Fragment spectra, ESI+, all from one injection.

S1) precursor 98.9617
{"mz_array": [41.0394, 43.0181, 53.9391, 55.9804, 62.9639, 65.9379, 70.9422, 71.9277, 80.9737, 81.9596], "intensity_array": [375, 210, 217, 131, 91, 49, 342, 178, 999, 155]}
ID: Likely inorganic or metal-containing ion. Confidence 0.80.

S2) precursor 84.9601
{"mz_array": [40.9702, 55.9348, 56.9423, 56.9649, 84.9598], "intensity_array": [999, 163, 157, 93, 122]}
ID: Likely inorganic or metal-containing ion. Confidence 0.80.

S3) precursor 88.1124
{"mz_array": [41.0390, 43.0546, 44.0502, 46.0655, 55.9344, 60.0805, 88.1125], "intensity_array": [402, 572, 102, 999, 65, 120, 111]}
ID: Ion C5H14N+, likely [M+H]+ of C5H13N; structure open. Likely class: Organonitrogen compounds. Confidence 0.89.
Ranked candidates for C5H13N [M+H]+: 16% N-ethylpropan-1-amine, CCCNCC; 8% N,N-dimethylpropan-1-amine, CCCN(C)C; 4% N-ethylpropan-2-amine, CCNC(C)C; 3% methanidyl-methyl-propan-2-ylazanium, [CH2-][NH+](C)C(C)C; 69% other
Peak assignments: m/z 88.1125 C5H14N+ precursor; m/z 60.0805 C3H10N+ (C2H4 lost); m/z 46.0655 C2H8N+ (C3H6 lost); m/z 44.0502 C2H6N+ (C3H8 lost); m/z 43.0546 C3H7+ (C2H7N lost); m/z 41.0390 C3H5+ (C2H9N lost)

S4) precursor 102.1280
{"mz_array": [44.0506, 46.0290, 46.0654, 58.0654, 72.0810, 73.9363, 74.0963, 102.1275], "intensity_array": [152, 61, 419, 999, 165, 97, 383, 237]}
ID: Likely Triethylamine, CCN(CC)CC (C6H15N, [M+H]+). Confidence 0.80.
Ranked candidates for C6H15N [M+H]+: 80% Triethylamine, CCN(CC)CC; 20% other
Peak assignments: m/z 102.1275 C6H16N+ precursor; m/z 74.0963 C4H12N+ (C2H4 lost); m/z 72.0810 C4H10N+ (C2H6 lost); m/z 58.0654 C3H8N+ (C3H8 lost); m/z 46.0654 C2H8N+ (C4H8 lost)

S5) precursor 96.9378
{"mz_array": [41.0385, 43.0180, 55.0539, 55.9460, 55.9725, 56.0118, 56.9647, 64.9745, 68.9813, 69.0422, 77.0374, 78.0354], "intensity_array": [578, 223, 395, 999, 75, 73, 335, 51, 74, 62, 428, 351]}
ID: Likely inorganic or metal-containing ion. This scan alone may not settle the call. Confidence 0.78.

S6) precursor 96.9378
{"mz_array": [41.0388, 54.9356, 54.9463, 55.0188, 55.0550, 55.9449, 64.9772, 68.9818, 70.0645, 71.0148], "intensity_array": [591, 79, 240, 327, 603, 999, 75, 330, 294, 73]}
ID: Likely inorganic or metal-containing ion. Confidence 0.80.

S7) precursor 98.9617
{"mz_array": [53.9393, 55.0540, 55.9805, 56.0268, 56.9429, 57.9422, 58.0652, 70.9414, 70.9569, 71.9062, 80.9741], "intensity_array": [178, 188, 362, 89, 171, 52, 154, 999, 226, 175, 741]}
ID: Likely inorganic or metal-containing ion. Confidence 0.80.

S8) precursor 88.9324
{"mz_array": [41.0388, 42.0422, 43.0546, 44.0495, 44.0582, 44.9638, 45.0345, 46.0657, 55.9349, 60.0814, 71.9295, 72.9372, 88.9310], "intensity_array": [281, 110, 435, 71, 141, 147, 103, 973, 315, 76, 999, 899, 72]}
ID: Likely iron adduct ion: FeHO2+. Confidence 0.97.

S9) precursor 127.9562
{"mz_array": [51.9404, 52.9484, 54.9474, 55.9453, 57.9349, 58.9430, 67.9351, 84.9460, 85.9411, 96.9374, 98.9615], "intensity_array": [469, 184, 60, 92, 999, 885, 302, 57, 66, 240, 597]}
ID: Likely inorganic or metal-containing ion. Confidence 0.80.

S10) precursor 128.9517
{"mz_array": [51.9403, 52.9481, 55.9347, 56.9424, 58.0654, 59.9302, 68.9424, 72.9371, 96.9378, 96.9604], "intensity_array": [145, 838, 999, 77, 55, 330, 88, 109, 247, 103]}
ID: Likely inorganic or metal-containing ion. Confidence 0.80.

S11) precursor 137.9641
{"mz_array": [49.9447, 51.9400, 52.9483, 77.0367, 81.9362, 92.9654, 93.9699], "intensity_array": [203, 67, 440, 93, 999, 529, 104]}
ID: Likely inorganic or metal-containing ion. Confidence 0.80.

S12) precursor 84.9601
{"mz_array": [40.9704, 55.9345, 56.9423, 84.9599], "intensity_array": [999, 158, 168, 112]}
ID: Likely inorganic or metal-containing ion. Confidence 0.80.

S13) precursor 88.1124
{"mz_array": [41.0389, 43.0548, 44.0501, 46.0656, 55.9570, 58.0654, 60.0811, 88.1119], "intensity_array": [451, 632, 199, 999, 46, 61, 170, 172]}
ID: Ion C5H14N+, likely [M+H]+ of C5H13N; structure open. Confidence 0.89.
Ranked candidates for C5H13N [M+H]+: 16% N-ethylpropan-1-amine, CCCNCC; 8% N,N-dimethylpropan-1-amine, CCCN(C)C; 4% N-ethylpropan-2-amine, CCNC(C)C; 3% methanidyl-methyl-propan-2-ylazanium, [CH2-][NH+](C)C(C)C; 69% other
Peak assignments: m/z 88.1119 C5H14N+ precursor; m/z 60.0811 C3H10N+ (C2H4 lost); m/z 58.0654 C3H8N+ (C2H6 lost); m/z 46.0656 C2H8N+ (C3H6 lost); m/z 44.0501 C2H6N+ (C3H8 lost); m/z 43.0548 C3H7+ (C2H7N lost); m/z 41.0389 C3H5+ (C2H9N lost)

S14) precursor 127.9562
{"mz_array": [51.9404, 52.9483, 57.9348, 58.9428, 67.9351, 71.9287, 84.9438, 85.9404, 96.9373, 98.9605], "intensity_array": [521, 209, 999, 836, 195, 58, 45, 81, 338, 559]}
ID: Likely inorganic or metal-containing ion. Confidence 0.80.

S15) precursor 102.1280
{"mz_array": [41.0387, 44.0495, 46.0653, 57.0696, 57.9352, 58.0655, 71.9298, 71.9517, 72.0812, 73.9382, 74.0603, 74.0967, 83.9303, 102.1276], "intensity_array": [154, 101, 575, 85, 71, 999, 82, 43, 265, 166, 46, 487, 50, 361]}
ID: Likely Triethylamine, CCN(CC)CC (C6H15N, [M+H]+). Confidence 0.80.
Ranked candidates for C6H15N [M+H]+: 80% Triethylamine, CCN(CC)CC; 20% other
Peak assignments: m/z 102.1276 C6H16N+ precursor; m/z 74.0967 C4H12N+ (C2H4 lost); m/z 72.0812 C4H10N+ (C2H6 lost); m/z 58.0655 C3H8N+ (C3H8 lost); m/z 57.0696 C4H9+ (C2H7N lost); m/z 46.0653 C2H8N+ (C4H8 lost); m/z 44.0495 C2H6N+ (C4H10 lost); m/z 41.0387 C3H5+ (C3H11N lost)

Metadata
Species: Homo sapiens
Acquired on: 6545 Q-TOF LC/MS
Study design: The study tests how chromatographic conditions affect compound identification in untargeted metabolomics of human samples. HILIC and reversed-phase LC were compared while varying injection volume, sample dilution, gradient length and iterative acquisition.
Sample: dose: 50 uL injection
Title: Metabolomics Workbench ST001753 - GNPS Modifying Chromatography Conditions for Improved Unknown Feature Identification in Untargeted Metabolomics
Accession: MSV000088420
